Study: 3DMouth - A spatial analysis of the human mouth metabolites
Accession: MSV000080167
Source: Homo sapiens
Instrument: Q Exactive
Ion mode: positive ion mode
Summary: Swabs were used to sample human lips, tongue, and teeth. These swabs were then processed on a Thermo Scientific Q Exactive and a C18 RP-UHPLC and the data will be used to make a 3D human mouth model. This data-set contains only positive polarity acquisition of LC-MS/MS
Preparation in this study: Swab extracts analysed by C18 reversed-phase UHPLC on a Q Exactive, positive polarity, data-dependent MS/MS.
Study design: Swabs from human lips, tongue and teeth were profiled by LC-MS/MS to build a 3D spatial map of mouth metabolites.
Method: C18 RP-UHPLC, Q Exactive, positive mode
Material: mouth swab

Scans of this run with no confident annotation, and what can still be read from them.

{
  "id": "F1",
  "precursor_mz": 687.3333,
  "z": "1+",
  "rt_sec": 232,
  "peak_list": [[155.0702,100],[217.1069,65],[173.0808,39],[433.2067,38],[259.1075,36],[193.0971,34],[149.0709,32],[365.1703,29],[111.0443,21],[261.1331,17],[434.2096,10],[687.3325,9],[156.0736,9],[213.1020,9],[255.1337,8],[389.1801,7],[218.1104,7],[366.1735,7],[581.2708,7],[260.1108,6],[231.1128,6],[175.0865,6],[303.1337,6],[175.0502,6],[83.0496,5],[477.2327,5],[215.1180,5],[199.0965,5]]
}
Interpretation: Best ion formula, uncertain: C32H51N2O14+. Confidence 0.85.
Fragment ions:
  m/z 687.3325 precursor
  m/z 581.2708 C28H41N2O11+
  m/z 365.1703 C18H25N2O6+
  m/z 303.1337 C16H19N2O4+
  m/z 261.1331 C12H21O6+
  m/z 259.1075 C14H15N2O3+
  m/z 255.1337 C12H19N2O4+
  m/z 231.1128 C13H15N2O2+
  m/z 217.1069 C10H17O5+
  m/z 215.1180 C13H15N2O+
  m/z 213.1020 C13H13N2O+
  m/z 199.0965 C10H15O4+
  m/z 193.0971 C10H13N2O2+
  m/z 175.0502 C9H7N2O2+
  m/z 149.0709 C8H9N2O+
  m/z 111.0443 C6H7O2+
  m/z 83.0496 C5H7O+

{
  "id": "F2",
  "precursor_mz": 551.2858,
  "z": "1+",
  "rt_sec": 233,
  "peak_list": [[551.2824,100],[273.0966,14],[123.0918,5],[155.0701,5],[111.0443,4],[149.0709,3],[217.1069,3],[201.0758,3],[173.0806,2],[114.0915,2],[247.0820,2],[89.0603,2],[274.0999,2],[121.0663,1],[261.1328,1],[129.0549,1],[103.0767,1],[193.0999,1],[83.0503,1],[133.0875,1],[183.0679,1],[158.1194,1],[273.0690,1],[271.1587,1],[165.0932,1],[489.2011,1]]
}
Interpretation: Likely formula C24H48O11 ([M+K]+, ion C24H48KO11+). This ion alone may not settle the call. Confidence 0.75.
Fragment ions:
  m/z 551.2824 precursor
  m/z 273.0966 C12H17O7+
  m/z 261.1328 C12H21O6+
  m/z 247.0820 C10H15O7+
  m/z 217.1069 C10H17O5+
  m/z 201.0758 C9H13O5+
  m/z 165.0932 C10H13O2+
  m/z 133.0875 C6H13O3+
  m/z 129.0549 C6H9O3+
  m/z 121.0663 C8H9O+
  m/z 111.0443 C6H7O2+
  m/z 103.0767 C5H11O2+
  m/z 89.0603 C4H9O2+
  m/z 83.0503 C5H7O+

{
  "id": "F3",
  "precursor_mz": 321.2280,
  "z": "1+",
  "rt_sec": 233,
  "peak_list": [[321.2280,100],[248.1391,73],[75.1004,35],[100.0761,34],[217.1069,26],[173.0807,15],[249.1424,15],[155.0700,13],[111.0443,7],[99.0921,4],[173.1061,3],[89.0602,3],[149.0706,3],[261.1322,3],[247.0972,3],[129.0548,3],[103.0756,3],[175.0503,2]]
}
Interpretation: Tentatively CCN(CC)C(=O)Nc1ccc(C)c(NC(=O)N(CC)CC)c1 or a related isomer (C17H28N4O2, [M+H]+). Confidence 0.51.
Ranked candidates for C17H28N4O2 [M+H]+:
  CCN(CC)C(=O)Nc1ccc(C)c(NC(=O)N(CC)CC)c1: 0.31
  CCN(CC)C(=O)Nc1cccc(NC(=O)N(CC)CC)c1C: 0.04
  other: 0.65
Fragment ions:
  m/z 321.2280 precursor
  m/z 248.1391 C13H18N3O2+ loss of C4H11N
  m/z 173.1061 C11H13N2+
  m/z 111.0443 C6H7O2+
  m/z 100.0761 C5H10NO+
  m/z 99.0921 C5H11N2+

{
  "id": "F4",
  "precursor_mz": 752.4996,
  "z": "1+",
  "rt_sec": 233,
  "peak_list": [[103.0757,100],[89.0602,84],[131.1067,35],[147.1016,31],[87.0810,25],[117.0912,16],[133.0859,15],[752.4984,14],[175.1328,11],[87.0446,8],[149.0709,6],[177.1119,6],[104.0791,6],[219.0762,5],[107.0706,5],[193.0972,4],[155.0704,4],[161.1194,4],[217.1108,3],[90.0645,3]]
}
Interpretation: Likely formula C34H70O16 ([M+NH4]+, ion C34H74NO16+). Class: Organooxygen compounds. Confidence 0.84.
Ranked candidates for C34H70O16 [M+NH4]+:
  CCCOCCOCCOCCOCCOCCOCCOCCOCCOCCOCCOCCOCCOCCOCCOCCOC: 0.24
  COCCOCCOCCOCCOCCOCCOCCOCCOCCOCCOCCOCCOCCOCCOCCOC(C)C (in silico): 0.05
  other: 0.71
Fragment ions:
  m/z 752.4984 precursor
  m/z 177.1119 C8H17O4+
  m/z 175.1328 C9H19O3+
  m/z 147.1016 C7H15O3+
  m/z 133.0859 C6H13O3+
  m/z 131.1067 C7H15O2+
  m/z 117.0912 C6H13O2+
  m/z 107.0706 C4H11O3+
  m/z 103.0757 C5H11O2+
  m/z 89.0602 C4H9O2+
  m/z 87.0810 C5H11O+
  m/z 87.0446 C4H7O2+

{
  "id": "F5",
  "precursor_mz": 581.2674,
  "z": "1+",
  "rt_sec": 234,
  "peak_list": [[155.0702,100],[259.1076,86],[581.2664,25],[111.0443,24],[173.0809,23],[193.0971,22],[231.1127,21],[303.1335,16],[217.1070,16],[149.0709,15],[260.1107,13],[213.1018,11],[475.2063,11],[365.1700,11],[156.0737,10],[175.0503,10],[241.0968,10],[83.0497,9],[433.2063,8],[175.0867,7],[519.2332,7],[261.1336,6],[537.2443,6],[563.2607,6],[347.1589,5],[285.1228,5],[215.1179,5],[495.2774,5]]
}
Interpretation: Formula candidates: C35H37N2O6+ (score 0.13, explains 96%); C28H41N2O11+ (score 0.10, explains 96%).

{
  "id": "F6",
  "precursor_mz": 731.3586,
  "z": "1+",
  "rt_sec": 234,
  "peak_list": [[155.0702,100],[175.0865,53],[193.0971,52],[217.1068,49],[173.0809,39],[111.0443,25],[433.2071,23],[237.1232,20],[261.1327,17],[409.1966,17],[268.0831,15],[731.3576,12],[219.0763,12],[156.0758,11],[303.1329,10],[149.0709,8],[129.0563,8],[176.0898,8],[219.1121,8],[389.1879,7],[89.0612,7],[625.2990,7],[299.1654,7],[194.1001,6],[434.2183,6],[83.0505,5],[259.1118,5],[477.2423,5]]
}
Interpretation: Fragments with one fitting formula: 89.0612 C4H9O2+.

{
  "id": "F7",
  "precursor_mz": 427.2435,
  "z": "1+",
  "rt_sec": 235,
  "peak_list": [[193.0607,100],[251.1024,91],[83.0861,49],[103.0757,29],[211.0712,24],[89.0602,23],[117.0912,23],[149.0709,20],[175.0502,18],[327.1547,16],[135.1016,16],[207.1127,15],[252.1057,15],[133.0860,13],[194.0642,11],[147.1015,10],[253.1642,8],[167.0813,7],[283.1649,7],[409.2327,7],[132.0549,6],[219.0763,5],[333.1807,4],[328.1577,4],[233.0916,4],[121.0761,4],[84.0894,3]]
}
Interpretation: Best ion formula, uncertain: C21H35N2O7+. Confidence 0.81.
Fragment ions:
  m/z 409.2327 C21H33N2O6+ loss of H2O
  m/z 333.1807 C18H25N2O4+ loss of C3H10O3
  m/z 327.1547 C15H23N2O6+
  m/z 283.1649 C14H23N2O4+
  m/z 253.1642 C11H25O6+
  m/z 251.1024 C12H15N2O4+
  m/z 219.0763 C11H11N2O3+
  m/z 211.0712 C9H11N2O4+
  m/z 207.1127 C11H15N2O2+
  m/z 193.0607 C9H9N2O3+
  m/z 175.0502 C9H7N2O2+
  m/z 167.0813 C8H11N2O2+
  m/z 149.0709 C8H9N2O+
  m/z 147.1015 C7H15O3+
  m/z 135.1016 C6H15O3+
  m/z 133.0860 C6H13O3+
  m/z 117.0912 C6H13O2+
  m/z 103.0757 C5H11O2+
  m/z 89.0602 C4H9O2+
  m/z 83.0861 C6H11+

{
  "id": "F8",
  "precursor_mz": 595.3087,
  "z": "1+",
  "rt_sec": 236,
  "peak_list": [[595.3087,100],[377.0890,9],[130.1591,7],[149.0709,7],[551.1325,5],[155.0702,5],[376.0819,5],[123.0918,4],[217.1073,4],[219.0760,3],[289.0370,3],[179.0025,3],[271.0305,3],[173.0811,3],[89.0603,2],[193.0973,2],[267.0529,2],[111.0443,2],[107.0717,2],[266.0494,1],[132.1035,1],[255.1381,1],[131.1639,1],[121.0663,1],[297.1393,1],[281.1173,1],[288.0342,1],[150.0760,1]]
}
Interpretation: Ion formula C26H52KO12+; adduct and structure open. This ion alone may not settle the call.
